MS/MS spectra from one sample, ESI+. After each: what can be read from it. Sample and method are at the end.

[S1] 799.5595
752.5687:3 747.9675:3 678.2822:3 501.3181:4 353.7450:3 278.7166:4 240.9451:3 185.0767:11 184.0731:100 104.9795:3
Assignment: Best ion formula, uncertain: C43H80N2O9P+. Estimated probability 0.55. Retention 45.7 min.
Peak assignments: m/z 184.0731 C5H15NO4P+

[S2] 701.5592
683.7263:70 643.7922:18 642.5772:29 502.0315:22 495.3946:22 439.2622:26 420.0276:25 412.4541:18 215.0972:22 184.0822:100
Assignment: Best ion formula, uncertain: C39H78N2O6P+. A better scan would help confirm this. Retention 45.6 min.

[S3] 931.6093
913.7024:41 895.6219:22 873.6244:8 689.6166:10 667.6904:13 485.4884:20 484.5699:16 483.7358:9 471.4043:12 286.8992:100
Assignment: Best ion formula, uncertain: C49H89NO13P+. What was isolated is the M+1 isotope of that ion. Retention 45.6 min.

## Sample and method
Organism or sample type: Homo sapiens
Acquired on: LTQ Orbitrap Velos
Treatment: mock infection
Extract: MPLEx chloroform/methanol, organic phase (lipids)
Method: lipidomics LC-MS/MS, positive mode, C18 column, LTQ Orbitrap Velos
Strain: Calu-3
Material: cultured lung cells, lipid extract
Time: 12 h
Dataset: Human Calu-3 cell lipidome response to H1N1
Tags: omics, lipidomics, H7N9
